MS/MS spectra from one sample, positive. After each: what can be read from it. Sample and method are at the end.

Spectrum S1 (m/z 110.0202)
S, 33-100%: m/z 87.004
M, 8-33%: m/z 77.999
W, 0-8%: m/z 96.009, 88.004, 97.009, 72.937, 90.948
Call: Probably not a sample metabolite as such: magnesium adduct ion, MgC2H4N3O+. A better scan would help confirm this. Observed at 220 s.

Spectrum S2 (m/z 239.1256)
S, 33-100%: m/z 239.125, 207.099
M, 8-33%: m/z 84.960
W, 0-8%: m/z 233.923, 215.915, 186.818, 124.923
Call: Best ion formula, uncertain: C11H20NaO4+. Observed at 195 s.
Annotated peaks: 207.099: C10H16NaO3+ (loss of CH4O); 239.125: C11H20NaO4+ (precursor)

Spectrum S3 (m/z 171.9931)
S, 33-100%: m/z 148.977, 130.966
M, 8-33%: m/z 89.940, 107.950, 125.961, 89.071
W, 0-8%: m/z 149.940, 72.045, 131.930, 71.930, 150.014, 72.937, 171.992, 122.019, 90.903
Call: Reads as inorganic or metal-containing ion. Observed at 191 s.

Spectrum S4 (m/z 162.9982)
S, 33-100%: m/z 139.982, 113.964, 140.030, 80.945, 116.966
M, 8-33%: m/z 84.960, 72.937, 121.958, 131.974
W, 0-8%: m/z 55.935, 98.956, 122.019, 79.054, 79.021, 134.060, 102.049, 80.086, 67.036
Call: Reads as inorganic or metal-containing ion. Observed at 208 s.

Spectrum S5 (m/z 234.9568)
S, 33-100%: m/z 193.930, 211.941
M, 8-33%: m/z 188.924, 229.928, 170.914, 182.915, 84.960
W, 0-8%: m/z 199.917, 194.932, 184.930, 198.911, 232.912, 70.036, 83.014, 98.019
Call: Reads as inorganic or metal-containing ion. Observed at 220 s.

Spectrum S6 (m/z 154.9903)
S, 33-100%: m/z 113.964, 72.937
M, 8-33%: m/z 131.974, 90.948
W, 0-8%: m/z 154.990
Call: Reads as inorganic or metal-containing ion. Observed at 196 s.

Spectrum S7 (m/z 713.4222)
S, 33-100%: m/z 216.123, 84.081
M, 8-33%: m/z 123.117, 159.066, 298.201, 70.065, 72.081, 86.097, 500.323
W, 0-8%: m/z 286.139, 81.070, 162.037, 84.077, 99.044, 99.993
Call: By mass alone: 159.066 C7H11O4+, 123.117 C9H15+, 99.044 C5H7O2+, 86.097 C5H12N+, 84.081 C5H10N+, 81.070 C6H9+, 72.081 C4H10N+, 70.065 C4H8N+. Observed at 190 s.

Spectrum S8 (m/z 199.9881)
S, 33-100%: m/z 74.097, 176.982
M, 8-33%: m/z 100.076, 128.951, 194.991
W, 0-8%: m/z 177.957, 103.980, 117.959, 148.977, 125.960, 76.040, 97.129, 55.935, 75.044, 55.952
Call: Reads as inorganic or metal-containing ion. A better scan would help confirm this. Observed at 211 s.

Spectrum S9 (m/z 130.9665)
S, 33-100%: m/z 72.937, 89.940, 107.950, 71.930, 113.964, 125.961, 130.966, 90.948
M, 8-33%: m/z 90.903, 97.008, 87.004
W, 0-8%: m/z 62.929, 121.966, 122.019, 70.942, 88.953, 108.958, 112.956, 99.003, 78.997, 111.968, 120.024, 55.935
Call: Reads as inorganic or metal-containing ion. Observed at 214 s.

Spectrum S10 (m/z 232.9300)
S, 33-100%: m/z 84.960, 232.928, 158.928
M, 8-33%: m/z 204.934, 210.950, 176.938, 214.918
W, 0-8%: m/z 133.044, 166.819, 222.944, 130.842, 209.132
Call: Reads as inorganic or metal-containing ion. Observed at 190 s.

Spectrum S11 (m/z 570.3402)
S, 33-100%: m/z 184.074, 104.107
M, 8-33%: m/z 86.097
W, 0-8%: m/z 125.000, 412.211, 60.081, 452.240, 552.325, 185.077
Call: Tentatively the lipid LPC 18:1;O3 (C26H52NO10P, [M+H]+). Observed at 224 s.
Annotated peaks: 60.081: C3H10N+; 86.097: C5H12N+; 104.107: C5H14NO+; 125.000: C2H6O4P+; 184.074: C5H15NO4P+; 412.211: C17H35NO8P+ (loss of C9H18O2)

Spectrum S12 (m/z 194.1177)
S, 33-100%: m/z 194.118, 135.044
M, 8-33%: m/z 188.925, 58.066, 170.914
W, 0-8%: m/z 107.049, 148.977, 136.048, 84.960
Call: [M]+ of C11H16NO2; a weak lead is (4-carboxyphenyl)methyl-trimethylazanium, C[N+](C)(C)Cc1ccc(C(=O)O)cc1 or something close to it. Class: Benzene and substituted derivatives. Observed at 194 s.
Annotated peaks: 58.066: C3H8N+ (loss of C8H8O2); 107.049: C7H7O+ (loss of C4H9NO); 135.044: C8H7O2+ (loss of C3H9N); 194.118: C11H16NO2+ (precursor)
Possible structures for C11H16NO2 [M]+ (probability): 0.39 (4-carboxyphenyl)methyl-trimethylazanium, C[N+](C)(C)Cc1ccc(C(=O)O)cc1; 0.03 (3-carboxyphenyl)methyl-trimethylazanium, C[N+](C)(C)Cc1cccc(C(=O)O)c1; 0.58 none of these

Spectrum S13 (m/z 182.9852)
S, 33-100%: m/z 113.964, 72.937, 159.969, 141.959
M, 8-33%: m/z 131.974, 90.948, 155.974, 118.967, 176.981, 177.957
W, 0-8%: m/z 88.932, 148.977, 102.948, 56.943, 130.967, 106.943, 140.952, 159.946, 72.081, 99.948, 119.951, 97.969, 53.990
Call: Reads as inorganic or metal-containing ion. Observed at 216 s.

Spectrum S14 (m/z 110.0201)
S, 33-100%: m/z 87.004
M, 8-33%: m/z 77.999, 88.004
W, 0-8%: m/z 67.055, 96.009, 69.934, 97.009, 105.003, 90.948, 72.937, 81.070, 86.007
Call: Probably not a sample metabolite as such: magnesium adduct ion, MgC2H4N3O+. A better scan would help confirm this. Observed at 189 s.

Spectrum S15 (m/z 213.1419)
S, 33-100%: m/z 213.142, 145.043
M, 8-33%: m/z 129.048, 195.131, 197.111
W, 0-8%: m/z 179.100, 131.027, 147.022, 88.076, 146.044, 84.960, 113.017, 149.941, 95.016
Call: Neutral losses: H2O to 195.131. Observed at 214 s.

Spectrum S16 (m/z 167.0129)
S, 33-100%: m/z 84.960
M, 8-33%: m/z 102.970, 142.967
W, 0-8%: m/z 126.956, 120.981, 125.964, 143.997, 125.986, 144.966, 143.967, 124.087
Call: Reads as inorganic or metal-containing ion. Observed at 196 s.

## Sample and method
Organism: Mus musculus
Mass spectrometer: Q Exactive
Preparation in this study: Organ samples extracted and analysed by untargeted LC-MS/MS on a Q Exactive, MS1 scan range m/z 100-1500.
Sample metadata: material: lung; sex: female
Study: ABX 3D Mouse Plates 22-28
